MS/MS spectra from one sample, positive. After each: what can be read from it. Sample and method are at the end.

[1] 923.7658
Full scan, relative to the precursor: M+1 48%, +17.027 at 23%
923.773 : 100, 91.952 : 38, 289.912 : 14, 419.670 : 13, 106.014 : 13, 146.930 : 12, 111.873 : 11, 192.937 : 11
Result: Best ion formula, uncertain: C57H104NaO7+. This ion alone may not settle the call. Much of the strong signal is not assigned to this ion. It comes off at 18.8 min. Collision energy 27.5.

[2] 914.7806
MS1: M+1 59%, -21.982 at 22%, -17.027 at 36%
95.086 : 100 C7H11+, 81.070 : 98 C6H9+, 601.521 : 70 C39H69O4+, 67.055 : 66 C5H7+, 109.102 : 58 C8H13+, 279.233 : 43 C18H31O2+, 83.086 : 42 C6H11+, 147.117 : 39 C11H15+, 93.071 : 39 C7H9+, 69.070 : 38 C5H9+, 121.101 : 38 C9H13+, 617.517 : 37 C39H69O5+, 97.102 : 35 C7H13+, 119.086 : 34 C9H11+, 135.117 : 34 C10H15+, 91.948 : 33, 615.499 : 32 C39H67O5+, 261.223 : 27 C18H29O+, 107.086 : 27 C8H11+, 91.954 : 25, 99.081 : 23 C6H11O+, 149.133 : 21 C11H17+
Result: Likely formula C57H100O7 ([M+NH4]+, ion C57H104NO7+). (p = 0.88). It comes off at 18.7 min. Collision energy 27.5.

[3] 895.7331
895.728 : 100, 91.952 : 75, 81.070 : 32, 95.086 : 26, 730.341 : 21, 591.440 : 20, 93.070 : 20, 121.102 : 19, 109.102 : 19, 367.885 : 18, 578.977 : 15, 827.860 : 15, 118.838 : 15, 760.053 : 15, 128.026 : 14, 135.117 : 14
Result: Low-mass fragments fit 135.117 C10H15+, 121.102 C9H13+, 109.102 C8H13+, 95.086 C7H11+, 93.070 C7H9+, 81.070 C6H9+. The spectrum may be mixed. It comes off at 18.7 min. Collision energy 27.5.

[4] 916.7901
81.070 : 100 C6H9+, 95.086 : 86 C7H11+, 67.055 : 69 C5H7+, 93.070 : 59 C7H9+, 91.055 : 59 C7H7+, 121.102 : 53 C9H13+, 135.117 : 45 C10H15+, 107.086 : 44 C8H11+, 311.259 : 44 C19H35O3+, 119.086 : 44 C9H11+, 79.054 : 41 C6H7+, 571.472 : 39 C37H63O4+, 131.086 : 39 C10H11+, 109.102 : 39 C8H13+, 133.102 : 37 C10H13+, 105.071 : 36 C8H9+, 83.086 : 36 C6H11+, 69.070 : 32 C5H9+, 147.117 : 31 C11H15+, 201.165 : 31 C15H21+, 145.102 : 27 C11H13+, 203.181 : 26 C15H23+
Result: Likely formula C57H102O7 ([M+NH4]+, ion C57H106NO7+). (p = 0.71) The spectrum may be mixed. It comes off at 18.7 min. Collision energy 27.5.

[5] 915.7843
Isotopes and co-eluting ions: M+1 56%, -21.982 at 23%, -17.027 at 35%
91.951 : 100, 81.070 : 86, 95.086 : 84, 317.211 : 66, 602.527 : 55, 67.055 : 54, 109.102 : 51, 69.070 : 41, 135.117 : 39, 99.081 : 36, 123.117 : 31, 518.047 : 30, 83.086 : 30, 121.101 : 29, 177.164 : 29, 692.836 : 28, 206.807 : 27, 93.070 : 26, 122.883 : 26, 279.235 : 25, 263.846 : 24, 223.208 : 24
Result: Composition C57H104NO7+; not identified further. The selected precursor is its M+1 isotope peak. (p = 0.94). It comes off at 18.7 min. Collision energy 27.5.

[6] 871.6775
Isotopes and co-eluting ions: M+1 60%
277.217 : 100, 91.949 : 55, 81.070 : 47 C6H9+, 95.086 : 37 C7H11+, 91.955 : 36, 615.493 : 35, 151.112 : 33 C10H15O+, 589.488 : 32 C37H65O5+, 577.520 : 31, 184.073 : 29 C9H12O4+•, 593.450 : 23, 313.274 : 22 C19H37O3+, 67.055 : 22 C5H7+, 188.792 : 22, 93.070 : 22 C7H9+, 135.075 : 20, 403.693 : 20
Result: Best ion formula, uncertain: C55H92NaO6+. It comes off at 18.8 min. Collision energy 27.5.

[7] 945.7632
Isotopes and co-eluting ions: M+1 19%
95.086 : 100 C7H11+, 91.950 : 98, 81.070 : 92 C6H9+, 91.055 : 52 C7H7+, 93.071 : 52 C7H9+, 119.086 : 47 C9H11+, 67.055 : 43 C5H7+, 121.102 : 39 C9H13+, 79.055 : 36 C6H7+, 145.101 : 33 C11H13+, 131.085 : 32 C10H11+, 133.102 : 30 C10H13+, 186.997 : 28, 107.086 : 28 C8H11+, 255.830 : 26, 105.070 : 26 C8H9+, 109.101 : 26 C8H13+, 356.342 : 25, 96.090 : 22
Result: Best ion formula, uncertain: C60H101N2O6+. This ion alone may not settle the call. (p = 0.74). It comes off at 18.8 min. Collision energy 27.5.

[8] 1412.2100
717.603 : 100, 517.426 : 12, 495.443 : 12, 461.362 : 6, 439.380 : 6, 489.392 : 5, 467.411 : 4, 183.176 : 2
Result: Best ion formula, uncertain: C86H164NaO12+. Much of the strong signal is not assigned to this ion. It comes off at 18.7 min. Collision energy 27.5.

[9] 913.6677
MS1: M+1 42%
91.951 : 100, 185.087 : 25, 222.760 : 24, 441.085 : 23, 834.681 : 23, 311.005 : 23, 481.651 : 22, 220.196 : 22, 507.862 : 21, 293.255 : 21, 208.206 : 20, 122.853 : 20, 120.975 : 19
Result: Composition C57H94KO6+; not identified further. This ion alone may not settle the call. Much of the strong signal is not assigned to this ion. It comes off at 18.8 min. Collision energy 27.5.

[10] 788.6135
184.074 : 100 C5H15NO4P+, 467.410 : 20 C29H55O4+, 91.954 : 11, 57.070 : 8 C4H9+, 81.070 : 8 C6H9+, 95.086 : 7 C7H11+, 720.615 : 6, 465.398 : 6 C29H53O4+, 119.086 : 6 C9H11+, 203.180 : 5 C15H23+, 190.208 : 5, 71.086 : 5 C5H11+, 426.223 : 4, 395.212 : 4, 300.696 : 4, 355.837 : 4, 109.102 : 4, 67.085 : 4
Result: Best ion formula, uncertain: C44H87NO8P+. (p = 0.64) The spectrum may be mixed. It comes off at 18.7 min. Collision energy 27.5.

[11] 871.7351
277.217 : 100 C18H29O2+, 91.951 : 77, 615.503 : 32, 577.521 : 24, 109.102 : 23 C8H13+, 151.113 : 22 C10H15O+, 95.086 : 22 C7H11+, 67.055 : 21 C5H7+, 81.070 : 19 C6H9+, 250.287 : 17, 93.070 : 17 C7H9+, 84.874 : 15
Result: Likely formula C53H100O7 ([M+Na]+, ion C53H100NaO7+). This scan alone may not settle the call. (p = 0.82) The spectrum may be mixed. It comes off at 18.8 min. Collision energy 27.5.

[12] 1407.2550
495.443 : 100 C31H59O4+, 439.380 : 57 C27H51O4+, 467.412 : 42 C29H55O4+, 183.175 : 18 C12H23O+, 109.102 : 9 C8H13+, 523.472 : 8, 211.206 : 5 C14H27O+, 239.238 : 5 C16H31O+, 97.102 : 4 C7H13+, 123.117 : 3, 411.350 : 3, 439.440 : 2
Result: Best ion formula, uncertain: C86H168NO12+. It comes off at 18.7 min. Collision energy 27.5.

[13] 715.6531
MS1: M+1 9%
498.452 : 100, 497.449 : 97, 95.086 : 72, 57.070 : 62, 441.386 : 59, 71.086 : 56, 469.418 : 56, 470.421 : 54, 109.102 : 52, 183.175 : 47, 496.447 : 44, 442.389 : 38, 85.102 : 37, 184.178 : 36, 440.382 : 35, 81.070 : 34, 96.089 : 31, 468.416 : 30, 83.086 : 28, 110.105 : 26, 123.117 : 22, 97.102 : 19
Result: Low-mass fragments fit 123.117 C9H15+, 109.102 C8H13+, 97.102 C7H13+, 95.086 C7H11+, 85.102 C6H13+, 83.086 C6H11+, 81.070 C6H9+, 71.086 C5H11+, 57.070 C4H9+. It comes off at 18.7 min. Collision energy 27.5.

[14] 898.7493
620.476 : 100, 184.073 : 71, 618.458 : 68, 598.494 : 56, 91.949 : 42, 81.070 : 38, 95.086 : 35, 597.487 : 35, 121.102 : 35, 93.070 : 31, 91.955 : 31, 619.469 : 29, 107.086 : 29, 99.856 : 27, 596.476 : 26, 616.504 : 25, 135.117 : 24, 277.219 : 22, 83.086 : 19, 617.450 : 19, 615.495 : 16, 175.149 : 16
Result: Low-mass fragments fit 135.117 C10H15+, 121.102 C9H13+, 107.086 C8H11+, 95.086 C7H11+, 93.070 C7H9+, 83.086 C6H11+, 81.070 C6H9+. The spectrum may be mixed. It comes off at 18.8 min. Collision energy 27.5.

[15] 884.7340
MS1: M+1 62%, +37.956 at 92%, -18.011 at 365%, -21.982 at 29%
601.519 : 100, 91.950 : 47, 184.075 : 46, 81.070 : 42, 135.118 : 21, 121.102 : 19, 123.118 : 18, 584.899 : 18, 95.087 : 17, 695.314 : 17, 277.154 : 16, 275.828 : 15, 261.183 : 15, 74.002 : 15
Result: Low-mass fragments fit 135.118 C10H15+, 121.102 C9H13+, 95.087 C7H11+, 81.070 C6H9+. It comes off at 18.8 min. Collision energy 27.5.

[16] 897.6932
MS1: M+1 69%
897.698 : 100 precursor, 619.471 : 43, 597.491 : 21, 617.453 : 18 C39H62NaO4+, 91.952 : 11, 95.086 : 11 C7H11+, 81.070 : 9 C6H9+, 595.472 : 8, 67.055 : 8 C5H7+, 93.070 : 7 C7H9+, 615.495 : 7 C37H68NaO5+, 277.218 : 6 C18H29O2+, 107.086 : 6 C8H11+, 301.216 : 6, 79.054 : 5 C6H7+, 121.101 : 5 C9H13+, 119.086 : 5 C9H11+, 109.101 : 4 C8H13+, 161.134 : 4 C12H17+, 135.117 : 3 C10H15+, 175.149 : 3 C13H19+, 151.113 : 3 C10H15O+
Result: Likely formula C57H94O6 ([M+Na]+, ion C57H94NaO6+). Class: Glycerolipids. (p = 0.90). It comes off at 18.8 min. Collision energy 27.5.

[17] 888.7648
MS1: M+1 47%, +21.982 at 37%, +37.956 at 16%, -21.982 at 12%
91.953 : 100, 95.086 : 100 C7H11+, 81.070 : 68 C6H9+, 577.518 : 57 C37H69O4+, 67.055 : 55 C5H7+, 259.208 : 46 C18H27O+, 615.496 : 41, 121.102 : 40 C9H13+, 335.319 : 39, 489.803 : 38, 107.086 : 38 C8H11+, 85.102 : 36 C6H13+, 786.384 : 35, 466.745 : 34, 109.102 : 34 C8H13+, 334.939 : 32, 481.089 : 32
Result: Composition C55H102NO7+; not identified further. This scan alone may not settle the call. (p = 0.96). It comes off at 18.8 min. Collision energy 27.5.

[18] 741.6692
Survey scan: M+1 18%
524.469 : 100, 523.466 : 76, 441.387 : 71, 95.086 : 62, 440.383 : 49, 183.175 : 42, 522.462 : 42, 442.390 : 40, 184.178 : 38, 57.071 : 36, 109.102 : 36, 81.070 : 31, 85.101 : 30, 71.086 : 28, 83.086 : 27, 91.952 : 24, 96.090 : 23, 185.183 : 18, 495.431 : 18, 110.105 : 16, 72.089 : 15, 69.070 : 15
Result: Low-mass fragments fit 109.102 C8H13+, 95.086 C7H11+, 85.101 C6H13+, 83.086 C6H11+, 81.070 C6H9+, 71.086 C5H11+, 69.070 C5H9+, 57.071 C4H9+. It comes off at 18.7 min. Collision energy 27.5.

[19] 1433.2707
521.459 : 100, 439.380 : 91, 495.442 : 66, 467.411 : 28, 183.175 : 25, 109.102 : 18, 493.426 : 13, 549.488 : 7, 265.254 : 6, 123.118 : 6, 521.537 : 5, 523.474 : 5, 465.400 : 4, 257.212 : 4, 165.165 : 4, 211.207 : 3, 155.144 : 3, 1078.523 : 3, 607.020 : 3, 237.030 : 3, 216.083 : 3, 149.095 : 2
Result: Low-mass fragments fit 123.118 C9H15+, 109.102 C8H13+. It comes off at 18.7 min. Collision energy 27.5.

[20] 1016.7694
282.280 : 100 C18H36NO+, 310.312 : 100 C20H40NO+, 226.952 : 94, 158.965 : 91, 308.295 : 83 C20H38NO+, 91.948 : 68, 90.977 : 61, 91.954 : 57, 91.055 : 57 C7H7+, 121.102 : 41 C9H13+, 133.102 : 38 C10H13+, 231.202 : 35, 105.071 : 35 C8H9+, 409.284 : 34 C23H39NO5+•, 182.785 : 30
Result: Composition C67H102NO6+; not identified further. This scan alone may not settle the call. (p = 0.96). It comes off at 18.7 min. Collision energy 27.5.

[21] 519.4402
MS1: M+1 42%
95.086 : 100 C7H11+, 81.070 : 68 C6H9+, 109.102 : 62 C8H13+, 519.442 : 56 precursor, 57.070 : 43 C4H9+, 71.086 : 39 C5H11+, 67.055 : 39 C5H7+, 183.175 : 27 C12H23O+, 85.101 : 27 C6H13+, 83.086 : 24 C6H11+, 123.118 : 23 C9H15+, 97.102 : 17 C7H13+, 93.070 : 13 C7H9+, 69.070 : 13 C5H9+, 121.102 : 13 C9H13+, 263.237 : 12 C18H31O+, 107.086 : 10 C8H11+, 79.055 : 10 C6H7+, 55.055 : 9 C4H7+, 147.117 : 8 C11H15+, 91.954 : 8, 135.117 : 8 C10H15+
Result: Best ion formula, uncertain: C33H59O4+. It comes off at 18.7 min. Collision energy 27.5.

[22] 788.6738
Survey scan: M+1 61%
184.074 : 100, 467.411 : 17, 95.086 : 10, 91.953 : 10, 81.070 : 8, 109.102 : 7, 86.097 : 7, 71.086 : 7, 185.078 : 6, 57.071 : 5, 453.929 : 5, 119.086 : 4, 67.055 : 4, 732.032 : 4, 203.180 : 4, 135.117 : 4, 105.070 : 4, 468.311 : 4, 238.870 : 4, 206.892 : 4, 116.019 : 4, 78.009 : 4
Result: Low-mass fragments fit 109.102 C8H13+, 95.086 C7H11+, 86.097 C5H12N+, 81.070 C6H9+, 71.086 C5H11+, 57.071 C4H9+. It comes off at 18.7 min. Collision energy 27.5.

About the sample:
Instrument: Thermo Q Exactive Orbitrap
Sample: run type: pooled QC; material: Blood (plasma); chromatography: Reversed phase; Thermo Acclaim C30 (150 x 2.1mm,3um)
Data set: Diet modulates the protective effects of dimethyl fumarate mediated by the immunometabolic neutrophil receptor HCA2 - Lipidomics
